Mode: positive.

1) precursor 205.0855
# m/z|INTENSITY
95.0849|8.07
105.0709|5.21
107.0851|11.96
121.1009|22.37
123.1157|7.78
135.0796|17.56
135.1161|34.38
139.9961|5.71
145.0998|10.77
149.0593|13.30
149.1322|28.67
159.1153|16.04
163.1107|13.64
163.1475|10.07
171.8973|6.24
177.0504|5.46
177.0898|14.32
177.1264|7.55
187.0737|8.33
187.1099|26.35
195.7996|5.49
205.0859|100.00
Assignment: Ion formula C12H13O3+; adduct and structure open. A better scan would help confirm this. RT = 2774 s

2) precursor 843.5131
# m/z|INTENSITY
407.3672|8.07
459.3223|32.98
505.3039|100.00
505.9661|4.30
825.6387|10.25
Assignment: Ion formula probably C46H77NaO10P+. RT = 2750 s.
Peaks:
407.3672 C30H47+

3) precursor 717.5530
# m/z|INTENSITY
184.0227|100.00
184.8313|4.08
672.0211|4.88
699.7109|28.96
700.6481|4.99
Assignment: Ion formula probably C39H78N2O7P+. A better scan would help confirm this. RT = 2762 s

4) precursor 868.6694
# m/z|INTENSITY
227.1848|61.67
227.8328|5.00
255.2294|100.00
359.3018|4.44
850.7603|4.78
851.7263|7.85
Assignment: Ion C46H94NO13+, likely [M+NH4]+ of C46H90O13; structure open. Class: Glycerolipids. A better scan would help confirm this. RT = 2756 s.
Peaks:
255.2294 C16H31O2+
Possible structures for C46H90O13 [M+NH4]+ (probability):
CCCCCCCCCCCCCC(=O)OCCOCCOCCOCCOCCOCCOCCOCCOCCOCCOC(=O)CCCCCCCCCCC (in silico) 18%
not listed 82%

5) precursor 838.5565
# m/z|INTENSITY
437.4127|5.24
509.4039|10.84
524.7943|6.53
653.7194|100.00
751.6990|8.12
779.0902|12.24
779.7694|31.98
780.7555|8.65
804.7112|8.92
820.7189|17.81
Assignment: Ion formula C46H81NO10P+; adduct and structure open. A better scan would help confirm this. Much of the strong signal is not assigned to this ion. RT = 2739 s

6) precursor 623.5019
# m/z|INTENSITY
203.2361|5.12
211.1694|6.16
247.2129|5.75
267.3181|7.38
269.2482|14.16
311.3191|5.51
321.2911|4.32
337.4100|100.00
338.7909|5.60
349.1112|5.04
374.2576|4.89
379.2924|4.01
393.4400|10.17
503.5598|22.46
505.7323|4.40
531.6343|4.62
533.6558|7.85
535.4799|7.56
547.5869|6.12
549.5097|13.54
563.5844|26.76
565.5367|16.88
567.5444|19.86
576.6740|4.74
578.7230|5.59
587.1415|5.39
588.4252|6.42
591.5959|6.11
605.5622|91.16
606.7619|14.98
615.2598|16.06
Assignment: Ion formula C41H67O4+; adduct and structure open. A better scan would help confirm this. Much of the strong signal is not assigned to this ion. RT = 2737 s

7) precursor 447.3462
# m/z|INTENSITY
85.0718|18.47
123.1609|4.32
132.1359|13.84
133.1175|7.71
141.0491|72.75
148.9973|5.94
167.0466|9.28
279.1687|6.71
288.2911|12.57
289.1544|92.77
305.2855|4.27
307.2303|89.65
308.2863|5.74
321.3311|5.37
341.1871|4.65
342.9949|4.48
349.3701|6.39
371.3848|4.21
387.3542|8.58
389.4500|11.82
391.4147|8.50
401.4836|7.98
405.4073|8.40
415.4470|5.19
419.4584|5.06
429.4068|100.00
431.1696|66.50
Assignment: Ion formula probably C28H47O4+. A better scan would help confirm this. Much of the strong signal is not assigned to this ion. RT = 2769 s

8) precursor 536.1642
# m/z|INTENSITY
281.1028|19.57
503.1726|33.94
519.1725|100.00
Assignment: Likely siloxane background ion. A better scan would help confirm this. RT = 2761 s

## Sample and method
Species: Homo sapiens
MS platform: LTQ Orbitrap Velos
This injection: treatment: mock infection (control); material: primary lung fibroblasts; time: 0 h; method: lipidomics LC-MS/MS, HSST3 column, positive mode
Data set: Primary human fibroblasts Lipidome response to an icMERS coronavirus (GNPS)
